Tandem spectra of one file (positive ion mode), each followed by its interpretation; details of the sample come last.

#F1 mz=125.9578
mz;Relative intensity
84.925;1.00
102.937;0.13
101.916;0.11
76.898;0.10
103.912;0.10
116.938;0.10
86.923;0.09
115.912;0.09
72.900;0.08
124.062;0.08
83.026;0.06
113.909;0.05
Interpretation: Likely inorganic or metal-containing ion. Eluted at 742 s.

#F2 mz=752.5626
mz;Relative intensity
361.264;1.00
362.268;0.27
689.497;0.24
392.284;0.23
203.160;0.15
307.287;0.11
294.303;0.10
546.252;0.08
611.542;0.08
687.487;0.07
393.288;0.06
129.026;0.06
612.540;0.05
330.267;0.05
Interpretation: Tentative composition C43H79NO7P+. This scan alone may not settle the call. Eluted at 732 s.

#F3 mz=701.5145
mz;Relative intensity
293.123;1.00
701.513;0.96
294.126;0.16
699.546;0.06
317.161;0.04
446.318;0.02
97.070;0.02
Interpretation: Ranked ion formulas (unconfirmed): C38H73N2O7S+ (score 0.29, explains 61%). Eluted at 723 s.

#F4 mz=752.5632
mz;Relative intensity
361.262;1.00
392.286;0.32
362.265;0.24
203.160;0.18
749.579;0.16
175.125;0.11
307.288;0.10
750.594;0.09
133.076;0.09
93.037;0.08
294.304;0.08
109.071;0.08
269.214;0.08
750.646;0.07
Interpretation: Unassigned. Eluted at 653 s.

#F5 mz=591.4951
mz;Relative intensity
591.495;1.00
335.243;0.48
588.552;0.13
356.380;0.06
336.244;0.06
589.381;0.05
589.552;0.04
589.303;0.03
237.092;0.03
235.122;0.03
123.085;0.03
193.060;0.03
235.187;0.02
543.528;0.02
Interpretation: Ranked ion formulas (unconfirmed): C32H67N2O7+ (score 0.09, explains 26%). Eluted at 712 s.

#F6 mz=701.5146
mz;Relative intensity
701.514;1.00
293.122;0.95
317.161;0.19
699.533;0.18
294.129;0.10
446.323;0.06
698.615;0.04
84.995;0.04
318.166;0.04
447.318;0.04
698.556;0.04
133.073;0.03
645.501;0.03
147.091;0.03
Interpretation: Ranked ion formulas (unconfirmed): C38H73N2O7S+ (score 0.09, explains 66%). Eluted at 726 s.

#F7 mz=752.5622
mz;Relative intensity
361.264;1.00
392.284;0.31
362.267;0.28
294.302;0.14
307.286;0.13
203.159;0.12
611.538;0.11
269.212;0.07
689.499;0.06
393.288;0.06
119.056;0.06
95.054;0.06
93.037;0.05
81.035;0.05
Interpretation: Tentative composition C43H79NO7P+. This scan alone may not settle the call. Eluted at 730 s.

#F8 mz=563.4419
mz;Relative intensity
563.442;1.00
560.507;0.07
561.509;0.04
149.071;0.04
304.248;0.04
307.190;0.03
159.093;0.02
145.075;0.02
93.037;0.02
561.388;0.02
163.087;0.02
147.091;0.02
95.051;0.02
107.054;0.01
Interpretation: Unassigned. Eluted at 694 s.

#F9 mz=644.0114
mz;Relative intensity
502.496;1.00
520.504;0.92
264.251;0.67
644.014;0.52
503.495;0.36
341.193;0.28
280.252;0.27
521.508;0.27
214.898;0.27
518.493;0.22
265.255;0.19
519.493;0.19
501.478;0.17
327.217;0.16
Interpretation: Likely inorganic or metal-containing ion. This scan alone may not settle the call. Eluted at 744 s.

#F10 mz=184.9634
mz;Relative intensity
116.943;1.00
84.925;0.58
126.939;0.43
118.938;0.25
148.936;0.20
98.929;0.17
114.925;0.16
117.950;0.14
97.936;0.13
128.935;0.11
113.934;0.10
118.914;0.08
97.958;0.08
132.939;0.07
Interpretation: Likely inorganic or metal-containing ion. Eluted at 739 s.

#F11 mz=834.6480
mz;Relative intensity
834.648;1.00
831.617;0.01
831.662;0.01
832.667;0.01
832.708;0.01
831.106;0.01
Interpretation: Tentative composition C47H89NNaO9+. This ion alone may not settle the call. Eluted at 668 s.

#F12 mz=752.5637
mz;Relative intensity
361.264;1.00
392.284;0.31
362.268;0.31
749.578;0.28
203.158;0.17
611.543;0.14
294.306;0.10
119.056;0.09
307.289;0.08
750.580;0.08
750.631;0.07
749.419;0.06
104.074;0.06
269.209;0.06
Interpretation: Mass differences fit C2H8NO4P to 611.543. Eluted at 656 s.

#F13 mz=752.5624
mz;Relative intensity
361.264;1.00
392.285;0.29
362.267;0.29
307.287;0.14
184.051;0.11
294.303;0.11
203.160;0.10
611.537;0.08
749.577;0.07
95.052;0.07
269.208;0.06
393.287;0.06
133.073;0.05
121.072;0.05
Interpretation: Tentative composition C43H79NO7P+. This scan alone may not settle the call. Eluted at 735 s.

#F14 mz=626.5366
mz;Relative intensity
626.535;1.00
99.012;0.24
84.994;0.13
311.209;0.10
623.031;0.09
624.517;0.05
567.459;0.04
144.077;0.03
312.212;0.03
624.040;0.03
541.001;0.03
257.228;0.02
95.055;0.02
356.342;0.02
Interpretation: Fragments with one fitting formula: 144.077 C5H10N3O2+. Eluted at 657 s.

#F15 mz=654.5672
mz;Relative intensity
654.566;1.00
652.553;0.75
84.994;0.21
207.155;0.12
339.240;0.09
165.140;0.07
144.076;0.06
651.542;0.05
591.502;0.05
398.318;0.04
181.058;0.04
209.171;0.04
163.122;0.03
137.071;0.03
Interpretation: Ranked ion formulas (unconfirmed): C39H76NO6+ (score 0.43, explains 41%). Eluted at 714 s.

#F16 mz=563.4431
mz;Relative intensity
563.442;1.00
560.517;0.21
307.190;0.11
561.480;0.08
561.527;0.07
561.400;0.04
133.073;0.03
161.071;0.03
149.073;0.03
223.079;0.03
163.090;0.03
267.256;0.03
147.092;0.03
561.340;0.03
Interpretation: No confident match or formula. Eluted at 697 s.

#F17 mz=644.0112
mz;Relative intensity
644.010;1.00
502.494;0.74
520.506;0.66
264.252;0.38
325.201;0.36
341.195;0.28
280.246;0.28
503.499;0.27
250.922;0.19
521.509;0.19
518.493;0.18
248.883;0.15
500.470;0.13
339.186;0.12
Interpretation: Likely inorganic or metal-containing ion. This scan alone may not settle the call. Eluted at 745 s.

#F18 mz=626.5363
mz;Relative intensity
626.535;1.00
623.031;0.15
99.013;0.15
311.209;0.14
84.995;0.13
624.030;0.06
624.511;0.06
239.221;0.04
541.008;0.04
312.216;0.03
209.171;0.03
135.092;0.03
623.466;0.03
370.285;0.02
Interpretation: Fragments with one fitting formula: 135.092 C8H11N2+. Eluted at 659 s.

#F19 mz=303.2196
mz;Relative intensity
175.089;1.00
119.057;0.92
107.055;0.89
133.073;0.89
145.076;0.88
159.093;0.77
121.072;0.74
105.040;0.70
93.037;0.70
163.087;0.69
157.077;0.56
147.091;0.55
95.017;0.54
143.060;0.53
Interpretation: Fragments with one fitting formula: 145.076 C9H9N2+. Eluted at 751 s.

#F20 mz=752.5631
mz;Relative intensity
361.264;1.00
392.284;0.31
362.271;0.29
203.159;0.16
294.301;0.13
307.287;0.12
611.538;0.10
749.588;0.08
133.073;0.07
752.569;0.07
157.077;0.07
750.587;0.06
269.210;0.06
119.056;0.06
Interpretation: Tentative composition C43H79NO7P+. This scan alone may not settle the call. Eluted at 727 s.

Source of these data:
Species: Sarcophyton glaucum
Mass spectrometer: maXis
Latitude and longitude as deposited: 7.27 N, 134.53 E
Material: soft coral tissue, dried
Method: C18 reverse phase, ESI positive, maXis
Extract: dichloromethane-methanol (1:1)
Genotype: clade D
Title: Sarcophyton coral samples from Palau
Keywords: coral
MassIVE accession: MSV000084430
